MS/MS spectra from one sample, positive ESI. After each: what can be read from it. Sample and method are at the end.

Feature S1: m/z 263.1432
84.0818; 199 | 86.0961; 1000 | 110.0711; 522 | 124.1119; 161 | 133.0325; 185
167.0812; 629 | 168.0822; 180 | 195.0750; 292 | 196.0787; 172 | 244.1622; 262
C11H23N2O3S+; most likely C11H22N2O3S as [M+H]+. No structure assigned. Class: Carboxylic acids and derivatives. A better scan would help confirm this. Elutes at 130 s.
Assigned peaks: 86.0961 = C5H12N+ | 124.1119 = C8H14N+ | 133.0325 = C5H9O2S+ | 167.0812 = C8H11N2O2+ (loss of C3H12OS) | 196.0787 = C10H14NOS+ (loss of CH9NO2)

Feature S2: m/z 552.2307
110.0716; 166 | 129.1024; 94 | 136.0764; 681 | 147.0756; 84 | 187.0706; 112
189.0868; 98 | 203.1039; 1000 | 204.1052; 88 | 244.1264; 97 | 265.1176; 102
C24H34N5O10+; most likely C24H33N5O10 as [M+H]+. No structure assigned. A better scan would help confirm this. Elutes at 132 s.
Possible structures for C24H33N5O10 [M+H]+ (probability): CC(NC(=O)C(N)CC(=O)O)C(=O)NC(Cc1ccc(O)cc1)C(=O)N1CCCC1C(=O)NC(CO)C(=O)O (0.49) | not listed (0.51)
Assigned peaks: 110.0716 = C5H8N3+ | 129.1024 = C6H13N2O+ | 136.0764 = C8H10NO+ | 147.0756 = C5H11N2O3+ | 187.0706 = C7H11N2O4+ | 189.0868 = C7H13N2O4+ | 244.1264 = C5H18N5O6+ | 265.1176 = C13H17N2O4+

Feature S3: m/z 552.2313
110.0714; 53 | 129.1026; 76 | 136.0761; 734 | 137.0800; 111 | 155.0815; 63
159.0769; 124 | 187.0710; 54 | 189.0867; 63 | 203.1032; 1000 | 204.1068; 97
Tentatively CC(NC(=O)C(N)CC(=O)O)C(=O)NC(Cc1ccc(O)cc1)C(=O)N1CCCC1C(=O)NC(CO)C(=O)O or a related isomer (C24H33N5O10, [M+H]+). Class: Polypeptides. Elutes at 134 s.
Possible structures for C24H33N5O10 [M+H]+ (probability): CC(NC(=O)C(N)CC(=O)O)C(=O)NC(Cc1ccc(O)cc1)C(=O)N1CCCC1C(=O)NC(CO)C(=O)O (0.52) | not listed (0.48)
Assigned peaks: 110.0714 = C5H8N3+ | 129.1026 = C6H13N2O+ | 136.0761 = C8H10NO+ | 155.0815 = C7H11N2O2+ | 159.0769 = C6H11N2O3+ | 187.0710 = C7H11N2O4+ | 189.0867 = C7H13N2O4+ | 203.1032 = C8H15N2O4+

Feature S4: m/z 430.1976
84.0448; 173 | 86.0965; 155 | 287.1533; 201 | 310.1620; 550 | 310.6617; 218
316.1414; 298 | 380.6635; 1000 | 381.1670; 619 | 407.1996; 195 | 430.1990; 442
Low-mass fragments fit 86.0965 C5H12N+, 84.0448 C4H6NO+. Possible markers: 86.0965 (leucine or isoleucine immonium), 84.0448 (glutamate or glutamine fragment). Elutes at 176 s.

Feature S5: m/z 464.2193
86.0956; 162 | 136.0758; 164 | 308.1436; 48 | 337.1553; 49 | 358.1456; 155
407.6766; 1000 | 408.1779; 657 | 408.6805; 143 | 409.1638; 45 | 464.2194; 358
Low-mass fragments fit 136.0758 C8H10NO+, 86.0956 C5H12N+. Possible markers: 136.0758 (tyrosine immonium), 86.0956 (leucine or isoleucine immonium). Elutes at 187 s.

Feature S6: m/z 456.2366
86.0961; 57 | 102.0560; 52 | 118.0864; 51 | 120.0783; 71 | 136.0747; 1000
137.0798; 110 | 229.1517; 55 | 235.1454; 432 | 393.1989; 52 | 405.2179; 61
Low-mass fragments fit 118.0864 C5H12NO2+, 86.0961 C5H12N+. Elutes at 188 s.

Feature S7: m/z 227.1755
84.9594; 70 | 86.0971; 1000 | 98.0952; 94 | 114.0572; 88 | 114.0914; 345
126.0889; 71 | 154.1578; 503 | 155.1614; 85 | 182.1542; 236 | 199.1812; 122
C12H23N2O2+; most likely C12H22N2O2 as [M+H]+. No structure assigned. A better scan would help confirm this. Elutes at 190 s.
Possible structures for C12H22N2O2 [M+H]+ (probability): Cyclo(L-leucyl-leucyl), CC(C)CC1NC(=O)C(CC(C)C)NC1=O (0.30) | Cyclo-(Leu-Ile), CCC(C)C1N=C(O)C(CC(C)C)N=C1O (0.09) | cyclo(L-isoleucyl-isoleucyl), CCC(C)C1NC(=O)C(C(C)CC)NC1=O (0.05) | not listed (0.56)
Assigned peaks: 86.0971 = C5H12N+ | 114.0914 = C6H12NO+ | 182.1542 = C11H20NO+ (loss of CH3NO) | 199.1812 = C11H23N2O+ (loss of CO)

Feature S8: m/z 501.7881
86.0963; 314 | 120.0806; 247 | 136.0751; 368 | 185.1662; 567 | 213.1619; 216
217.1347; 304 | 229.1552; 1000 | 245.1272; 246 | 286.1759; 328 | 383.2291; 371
Low-mass fragments fit 120.0806 C8H10N+, 86.0963 C5H12N+. Possible markers: 120.0806 (phenylalanine immonium), 86.0963 (leucine or isoleucine immonium). Elutes at 198 s.

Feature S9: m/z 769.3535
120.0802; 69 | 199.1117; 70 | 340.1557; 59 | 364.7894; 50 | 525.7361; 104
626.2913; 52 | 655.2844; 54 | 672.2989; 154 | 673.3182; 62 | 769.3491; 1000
C39H50N6NaO9+; most likely C39H50N6O9 as [M+Na]+. No structure assigned. This ion alone may not settle the call. Elutes at 209 s.
Assigned peaks: 120.0802 = C8H10N+ | 199.1117 = C14H15O+ | 673.3182 = C35H46N4NaO8+ (loss of C4H4N2O) | 769.3491 = precursor

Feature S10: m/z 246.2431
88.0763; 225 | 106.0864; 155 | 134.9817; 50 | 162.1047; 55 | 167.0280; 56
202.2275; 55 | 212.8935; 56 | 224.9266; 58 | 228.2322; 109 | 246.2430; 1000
Composition C14H32NO2+; not identified further. Elutes at 218 s.

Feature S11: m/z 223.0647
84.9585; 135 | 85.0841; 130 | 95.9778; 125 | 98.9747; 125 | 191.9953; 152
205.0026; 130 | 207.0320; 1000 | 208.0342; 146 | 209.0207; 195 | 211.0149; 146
Ion formula probably C9H19S3+. A better scan would help confirm this. Some main peaks are unassigned, so the spectrum may be mixed. Elutes at 269 s.

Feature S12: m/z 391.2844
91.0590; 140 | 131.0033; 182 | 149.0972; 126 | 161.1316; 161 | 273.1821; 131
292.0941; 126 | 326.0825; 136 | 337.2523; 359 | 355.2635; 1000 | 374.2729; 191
Composition C24H39O4+; not identified further. Some main peaks are unassigned, so the spectrum may be mixed. Elutes at 288 s.

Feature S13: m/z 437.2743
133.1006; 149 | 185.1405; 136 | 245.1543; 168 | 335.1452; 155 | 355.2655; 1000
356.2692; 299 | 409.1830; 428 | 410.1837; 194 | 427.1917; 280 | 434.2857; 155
Ion formula probably C25H41O4S+. A better scan would help confirm this. Elutes at 294 s.

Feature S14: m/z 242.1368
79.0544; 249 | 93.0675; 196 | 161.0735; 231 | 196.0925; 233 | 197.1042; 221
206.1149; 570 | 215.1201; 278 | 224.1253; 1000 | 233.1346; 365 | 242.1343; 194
Neutral losses: H2O to 224.1253, 2 H2O to 206.1149. Elutes at 295 s.

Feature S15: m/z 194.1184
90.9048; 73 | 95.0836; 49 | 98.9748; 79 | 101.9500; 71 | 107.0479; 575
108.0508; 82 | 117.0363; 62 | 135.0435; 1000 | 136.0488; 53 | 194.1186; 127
Composition C11H16NO2+; not identified further. A better scan would help confirm this. Elutes at 299 s.
Assigned peaks: 135.0435 = C8H7O2+ (loss of C3H9N) | 194.1186 = precursor

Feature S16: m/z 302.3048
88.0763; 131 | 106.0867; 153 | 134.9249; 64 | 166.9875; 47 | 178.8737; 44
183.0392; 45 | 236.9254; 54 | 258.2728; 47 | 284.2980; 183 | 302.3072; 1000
Ion formula probably C18H40NO2+. Elutes at 305 s.

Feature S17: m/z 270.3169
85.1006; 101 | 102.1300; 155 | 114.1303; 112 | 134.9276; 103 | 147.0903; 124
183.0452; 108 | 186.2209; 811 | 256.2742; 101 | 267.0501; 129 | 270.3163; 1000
Composition C18H40N+; not identified further. A better scan would help confirm this. Elutes at 312 s.

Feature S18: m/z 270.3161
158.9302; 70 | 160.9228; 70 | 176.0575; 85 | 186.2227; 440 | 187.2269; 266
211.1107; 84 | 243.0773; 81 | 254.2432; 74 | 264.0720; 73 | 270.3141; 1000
Ion formula probably C18H40N+. Elutes at 313 s.

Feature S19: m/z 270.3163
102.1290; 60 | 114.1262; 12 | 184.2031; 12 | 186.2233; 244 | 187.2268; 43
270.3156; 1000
Composition C18H40N+; not identified further. A better scan would help confirm this. Elutes at 323 s.

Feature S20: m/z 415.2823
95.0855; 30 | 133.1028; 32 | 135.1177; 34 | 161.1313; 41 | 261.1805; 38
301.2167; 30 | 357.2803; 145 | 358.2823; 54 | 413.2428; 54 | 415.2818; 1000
[M+Na]+ of C24H40O4; probably ChenoDeoxyCholic acid, CC(CCC(=O)O)C1CCC2C3C(O)CC4CC(O)CCC4(C)C3CCC12C or a near isomer. Class: Steroids and steroid derivatives. Elutes at 352 s.
Possible structures for C24H40O4 [M+Na]+ (probability): Deoxycholic acid, CC(CCC(=O)O)C1CCC2C3CCC4CC(O)CCC4(C)C3CC(O)C12C (0.30) | ChenoDeoxyCholic acid, CC(CCC(=O)O)C1CCC2C3C(O)CC4CC(O)CCC4(C)C3CCC12C (0.06) | CC(CCC(=O)O)C1CCC2C3CCC4CC(O)CCC4(C)C3C(O)CC12C (0.05) | Hyodeoxycholic acid, CC(CCC(=O)O)C1CCC2C3CC(O)C4CC(O)CCC4(C)C3CCC12C (0.03) | not listed (0.56)
Assigned peaks: 95.0855 = C7H11+ | 135.1177 = C10H15+ | 301.2167 = C20H29O2+ | 357.2803 = C24H37O2+ (loss of H3NaO2) | 415.2818 = precursor

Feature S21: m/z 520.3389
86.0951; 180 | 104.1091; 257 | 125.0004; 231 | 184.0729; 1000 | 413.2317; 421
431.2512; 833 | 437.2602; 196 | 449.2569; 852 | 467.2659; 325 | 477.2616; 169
Composition C26H51NO7P+; not identified further. A better scan would help confirm this. Some main peaks are unassigned, so the spectrum may be mixed. Elutes at 360 s.

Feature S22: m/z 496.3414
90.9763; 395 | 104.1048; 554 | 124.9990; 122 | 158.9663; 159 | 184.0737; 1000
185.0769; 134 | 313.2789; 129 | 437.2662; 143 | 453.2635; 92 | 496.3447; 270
Composition C24H51NO7P+; not identified further. Elutes at 372 s.

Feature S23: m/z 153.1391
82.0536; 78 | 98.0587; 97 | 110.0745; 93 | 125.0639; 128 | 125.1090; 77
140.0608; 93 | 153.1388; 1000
Ion formula probably C9H17N2+. Elutes at 383 s.

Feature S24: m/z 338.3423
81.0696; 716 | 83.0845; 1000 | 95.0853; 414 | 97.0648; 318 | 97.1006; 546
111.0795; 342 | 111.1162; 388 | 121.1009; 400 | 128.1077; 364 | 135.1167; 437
Composition C22H44NO+; not identified further. Class: Fatty Acyls. Elutes at 384 s.
Assigned peaks: 81.0696 = C6H9+ | 95.0853 = C7H11+ | 97.0648 = C6H9O+ | 97.1006 = C7H13+ | 111.0795 = C7H11O+ | 111.1162 = C8H15+ | 121.1009 = C9H13+ | 128.1077 = C7H14NO+ | 135.1167 = C10H15+

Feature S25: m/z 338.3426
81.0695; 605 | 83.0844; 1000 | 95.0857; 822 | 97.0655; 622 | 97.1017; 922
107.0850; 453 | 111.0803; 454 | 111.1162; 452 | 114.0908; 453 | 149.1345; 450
Tentatively the lipid FA 22:1 amide (C22H43NO, [M+H]+). Elutes at 384 s.
Assigned peaks: 81.0695 = C6H9+ | 95.0857 = C7H11+ | 97.0655 = C6H9O+ | 97.1017 = C7H13+ | 107.0850 = C8H11+ | 111.0803 = C7H11O+ | 111.1162 = C8H15+ | 114.0908 = C6H12NO+

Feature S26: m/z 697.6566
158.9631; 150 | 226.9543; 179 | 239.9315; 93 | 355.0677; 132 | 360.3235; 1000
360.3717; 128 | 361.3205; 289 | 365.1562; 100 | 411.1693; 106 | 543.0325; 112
Composition C44H86N2NaO2+; not identified further. A better scan would help confirm this. Elutes at 387 s.
Assigned peaks: 360.3235 = C22H43NNaO+

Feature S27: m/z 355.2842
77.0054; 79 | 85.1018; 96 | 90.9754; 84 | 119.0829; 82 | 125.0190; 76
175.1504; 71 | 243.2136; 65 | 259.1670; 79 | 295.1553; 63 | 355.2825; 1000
Ion formula probably C21H39O4+. Elutes at 402 s.

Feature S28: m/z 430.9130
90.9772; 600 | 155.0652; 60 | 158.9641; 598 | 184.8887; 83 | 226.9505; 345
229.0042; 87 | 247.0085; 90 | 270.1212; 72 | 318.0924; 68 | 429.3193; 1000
Reads as inorganic or metal-containing ion. Elutes at 404 s.

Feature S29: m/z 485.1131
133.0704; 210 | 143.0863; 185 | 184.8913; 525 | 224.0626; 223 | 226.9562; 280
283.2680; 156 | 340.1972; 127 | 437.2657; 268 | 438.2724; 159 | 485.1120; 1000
Composition C23H21F3N2NaO3S+; not identified further. This ion alone may not settle the call. Elutes at 409 s.

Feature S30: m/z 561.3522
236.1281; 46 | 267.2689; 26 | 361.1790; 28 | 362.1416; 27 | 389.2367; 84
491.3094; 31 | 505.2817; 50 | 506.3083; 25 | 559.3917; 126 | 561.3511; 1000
Ion formula probably C29H50N2NaO7+. A better scan would help confirm this. Elutes at 410 s.

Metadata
Mass spectrometer: maXis
Study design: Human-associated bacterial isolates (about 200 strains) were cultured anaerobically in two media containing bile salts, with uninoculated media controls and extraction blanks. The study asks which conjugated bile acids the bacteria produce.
Run type: medium control
Time: 72 h anaerobic incubation
Extract: methanol
Method: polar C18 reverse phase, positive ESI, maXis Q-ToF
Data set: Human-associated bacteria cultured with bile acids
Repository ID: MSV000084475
